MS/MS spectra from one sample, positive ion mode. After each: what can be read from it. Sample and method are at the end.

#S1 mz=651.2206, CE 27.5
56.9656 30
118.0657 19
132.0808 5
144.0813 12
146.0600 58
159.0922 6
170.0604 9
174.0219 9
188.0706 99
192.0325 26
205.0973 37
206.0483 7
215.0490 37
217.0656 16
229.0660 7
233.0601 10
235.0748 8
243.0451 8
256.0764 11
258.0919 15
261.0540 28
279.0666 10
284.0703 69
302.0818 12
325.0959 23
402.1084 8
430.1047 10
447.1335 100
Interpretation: Low-mass fragments fit 159.0922 C10H11N2+, 146.0600 C9H8NO+, 144.0813 C10H10N+, 118.0657 C8H8N+.

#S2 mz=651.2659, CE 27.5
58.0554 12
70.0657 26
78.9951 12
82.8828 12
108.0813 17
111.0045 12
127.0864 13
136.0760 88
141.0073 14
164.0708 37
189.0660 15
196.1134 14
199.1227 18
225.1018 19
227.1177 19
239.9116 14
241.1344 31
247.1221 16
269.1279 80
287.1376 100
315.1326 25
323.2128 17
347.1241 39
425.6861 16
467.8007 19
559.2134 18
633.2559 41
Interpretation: Precursor loses H2O to 633.2559. Low-mass fragments fit 136.0760 C8H10NO+, 108.0813 C7H10N+, 70.0657 C4H8N+.

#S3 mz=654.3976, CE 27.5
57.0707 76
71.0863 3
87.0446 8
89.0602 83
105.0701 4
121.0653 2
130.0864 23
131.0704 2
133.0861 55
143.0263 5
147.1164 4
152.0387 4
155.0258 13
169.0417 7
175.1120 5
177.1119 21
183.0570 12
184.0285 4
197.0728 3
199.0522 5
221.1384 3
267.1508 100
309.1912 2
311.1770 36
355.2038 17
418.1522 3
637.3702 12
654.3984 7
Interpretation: Low-mass fragments fit 133.0861 C6H13O3+, 130.0864 C6H12NO2+, 89.0602 C4H9O2+, 87.0446 C4H7O2+.

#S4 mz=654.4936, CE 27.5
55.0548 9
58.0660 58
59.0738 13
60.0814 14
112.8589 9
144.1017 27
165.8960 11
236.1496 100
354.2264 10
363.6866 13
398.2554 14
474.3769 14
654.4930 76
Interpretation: Low-mass fragments fit 60.0814 C3H10N+, 55.0548 C4H7+.

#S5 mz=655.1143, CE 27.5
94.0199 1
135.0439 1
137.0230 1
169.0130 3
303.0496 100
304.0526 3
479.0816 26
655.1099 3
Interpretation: C27H27O19+; most likely C27H26O19 as [M+H]+. No structure assigned.

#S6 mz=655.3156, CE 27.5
55.0549 20 C4H7+
56.9006 5
57.0706 24 C4H9+
83.0497 100 C5H7O+
95.0496 6 C6H7O+
129.0697 8 C10H9+
145.0639 7
147.0804 16 C10H11O+
147.1170 11 C11H15+
175.0153 19 C6H8O4P+
181.0262 42 C5H10O5P+
218.0999 7
222.0529 5
227.0471 18 C10H12O4P+
313.1187 27
369.1795 16
543.1942 15
599.2562 44 C29H45O9P2+ loss of C4H8
655.3106 27 precursor
Interpretation: Best ion formula, uncertain: C33H53O9P2+. Estimated probability 0.66.
Structure candidates for C33H52O9P2 [M+H]+, most likely first: 13% CC(C)(C)c1ccc(OP(=O)(O)OCC2(CO)COP(=O)(Oc3ccc(C(C)(C)C)cc3C(C)(C)C)OC2)c(C(C)(C)C)c1 (in silico); 87% other

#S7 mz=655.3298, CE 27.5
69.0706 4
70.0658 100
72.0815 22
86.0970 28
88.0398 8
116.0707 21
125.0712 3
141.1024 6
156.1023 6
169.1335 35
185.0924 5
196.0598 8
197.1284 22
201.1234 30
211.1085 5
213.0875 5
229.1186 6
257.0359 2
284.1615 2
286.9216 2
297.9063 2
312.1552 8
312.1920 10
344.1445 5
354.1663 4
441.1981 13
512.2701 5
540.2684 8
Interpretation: Low-mass fragments fit 169.1335 C9H17N2O+, 156.1023 C8H14NO2+, 141.1024 C7H13N2O+, 116.0707 C5H10NO2+, 88.0398 C3H6NO2+, 86.0970 C5H12N+, 72.0815 C4H10N+, 70.0658 C4H8N+.

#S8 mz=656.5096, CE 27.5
55.0550 35 C4H7+
57.0706 69 C4H9+
58.0660 23
67.0548 73 C5H7+
71.0863 57 C5H11+
79.0547 48 C6H7+
81.0704 82 C6H9+
83.0859 34 C6H11+
85.1016 25 C6H13+
91.0548 82 C7H7+
93.0706 48 C7H9+
95.0499 36 C6H7O+
95.0861 87 C7H11+
105.0700 37 C8H9+
109.1010 35 C8H13+
112.8680 28
119.0858 50 C9H11+
131.0861 40 C10H11+
156.0001 31
236.1494 46 C10H22NO5+
313.2726 100
315.8156 31
368.6997 33
369.2126 33
Interpretation: Best ion formula, uncertain: C37H70NO8+. Estimated probability 0.51.

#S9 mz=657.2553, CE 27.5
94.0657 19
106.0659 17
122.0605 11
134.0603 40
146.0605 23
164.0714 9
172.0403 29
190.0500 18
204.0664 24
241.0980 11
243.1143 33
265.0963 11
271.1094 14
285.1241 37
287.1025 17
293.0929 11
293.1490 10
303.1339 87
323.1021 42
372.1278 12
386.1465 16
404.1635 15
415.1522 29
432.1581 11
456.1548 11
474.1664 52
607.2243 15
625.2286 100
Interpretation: Low-mass fragments fit 122.0605 C7H8NO+, 106.0659 C7H8N+, 94.0657 C6H8N+.

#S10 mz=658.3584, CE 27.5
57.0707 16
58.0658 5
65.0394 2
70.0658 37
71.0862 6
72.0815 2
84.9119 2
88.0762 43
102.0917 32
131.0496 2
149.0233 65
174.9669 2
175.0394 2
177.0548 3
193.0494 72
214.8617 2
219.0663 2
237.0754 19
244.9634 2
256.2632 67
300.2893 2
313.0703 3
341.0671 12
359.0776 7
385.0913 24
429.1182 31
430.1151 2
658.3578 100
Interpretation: Low-mass fragments fit 149.0233 C8H5O3+, 102.0917 C5H12NO+, 88.0762 C4H10NO+, 71.0862 C5H11+, 70.0658 C4H8N+.

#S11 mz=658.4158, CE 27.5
55.0551 4
57.0344 7 C3H5O+
61.0290 3
67.0549 20 C5H7+
69.0705 4 C5H9+
79.0548 13 C6H7+
81.0705 100 C6H9+
89.0604 3
91.0547 6 C7H7+
93.0703 9 C7H9+
95.0860 11 C7H11+
99.0809 3
107.0858 7 C8H11+
109.1015 5 C8H13+
119.0861 3
121.1016 4 C9H13+
127.0757 7 C7H11O2+
131.0857 3
133.0864 3
133.1017 3
145.0863 5 C7H13O3+
149.1331 3
159.1165 4
201.1122 39 C10H17O4+
261.2217 8 C18H29O+
335.2578 25
335.2957 3
461.3265 8 C28H45O5+
Interpretation: C34H60NO11+; most likely C34H56O11 as [M+NH4]+. No structure assigned. Estimated probability 0.87.

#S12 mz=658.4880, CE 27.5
53.0307 3
57.0342 5 C3H5O+
57.0706 7 C4H9+
58.0659 47
59.0736 12
60.0815 16
67.0548 5 C5H7+
71.0500 4
71.0862 9 C5H11+
75.0447 6 C3H7O2+
87.0446 10 C4H7O2+
89.0602 43
93.0705 7 C7H9+
95.0858 7 C7H11+
99.8775 4
130.0865 11
131.0703 5 C6H11O3+
133.0862 32
144.1021 14
177.1123 10
236.1493 100 C10H22NO5+
420.2650 7
456.3655 10
459.2828 9
474.3766 12
658.4894 83 precursor
Interpretation: Best ion formula, uncertain: C36H68NO9+. This spectrum alone may not be enough to confirm it. Estimated probability 0.51.

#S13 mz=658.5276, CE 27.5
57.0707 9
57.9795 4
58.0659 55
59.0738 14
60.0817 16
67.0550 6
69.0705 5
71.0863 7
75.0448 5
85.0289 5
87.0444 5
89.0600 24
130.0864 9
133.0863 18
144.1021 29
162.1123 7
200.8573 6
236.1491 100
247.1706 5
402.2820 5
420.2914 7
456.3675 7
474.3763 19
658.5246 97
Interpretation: Low-mass fragments fit 144.1021 C7H14NO2+, 133.0863 C6H13O3+, 130.0864 C6H12NO2+, 89.0600 C4H9O2+, 87.0444 C4H7O2+.

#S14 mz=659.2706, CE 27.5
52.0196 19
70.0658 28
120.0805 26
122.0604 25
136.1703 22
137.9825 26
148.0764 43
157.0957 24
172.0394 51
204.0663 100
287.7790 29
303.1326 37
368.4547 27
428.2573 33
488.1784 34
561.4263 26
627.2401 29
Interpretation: Low-mass fragments fit 122.0604 C7H8NO+, 70.0658 C4H8N+.

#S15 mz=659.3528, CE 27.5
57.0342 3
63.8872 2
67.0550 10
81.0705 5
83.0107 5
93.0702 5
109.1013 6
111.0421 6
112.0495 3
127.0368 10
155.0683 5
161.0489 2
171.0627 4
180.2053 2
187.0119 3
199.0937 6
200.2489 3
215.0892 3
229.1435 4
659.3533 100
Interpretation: Low-mass fragments fit 109.1013 C8H13+, 93.0702 C7H9+, 81.0705 C6H9+.

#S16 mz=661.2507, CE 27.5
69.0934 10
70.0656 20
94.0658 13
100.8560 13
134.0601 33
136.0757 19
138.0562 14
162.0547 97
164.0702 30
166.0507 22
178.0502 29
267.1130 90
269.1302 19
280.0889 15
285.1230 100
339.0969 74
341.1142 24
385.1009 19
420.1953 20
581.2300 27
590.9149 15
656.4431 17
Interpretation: Low-mass fragments fit 136.0757 C8H10NO+, 134.0601 C8H8NO+, 94.0658 C6H8N+, 70.0656 C4H8N+.

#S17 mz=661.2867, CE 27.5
106.0654 30 C7H8N+
108.0811 22 C7H10N+
122.0603 29 C7H8NO+
134.0602 57 C8H8NO+
136.0759 38 C8H10NO+
148.0754 25 C9H10NO+
152.0706 52 C8H10NO2+
162.0551 25 C9H8NO2+
164.0701 33
166.0865 47 C9H12NO2+
172.0396 24 C10H6NO2+
190.0501 25 C10H8NO3+
225.1020 23 C14H13N2O+
251.1193 22 C16H15N2O+
263.1186 26 C17H15N2O+
267.1136 40 C16H15N2O2+
279.1128 48 C17H15N2O2+
285.1231 52
291.1109 26 C15H17NO5+•
297.1231 61
309.1245 30 C18H17N2O3+
323.1041 23 C18H15N2O4+
337.1184 59 C19H17N2O4+
448.1834 62
460.1877 38 C26H26N3O5+
488.1812 81 C24H28N2O9+•
593.2383 27 C31H35N3O9+•
611.2477 100
Interpretation: Best ion formula, uncertain: C35H41N4O9+. Estimated probability 0.58.

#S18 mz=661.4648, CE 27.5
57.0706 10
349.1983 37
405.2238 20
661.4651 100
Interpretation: Composition C37H66NaO8+; not identified further.

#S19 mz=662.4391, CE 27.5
60.0814 6 C3H10N+
63.0959 3
65.8919 2
68.0800 3
71.0740 4
75.9230 4
76.8903 4
82.9201 3
86.0969 39 C5H12N+
87.0447 6 C4H7O2+
110.0247 3
124.9997 22 C2H6O4P+
184.0733 100 C5H15NO4P+
222.0727 4
305.0620 4
Interpretation: Probably PS O-28:2, C34H64NO9P, as [M+H]+. Estimated probability 0.70.

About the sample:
Source given for the study: Marchantia polymorpha
Acquired on: Q Exactive
Title: Reference metabolome of Marchantia polymorpha, several tissues, redundant spectra removed
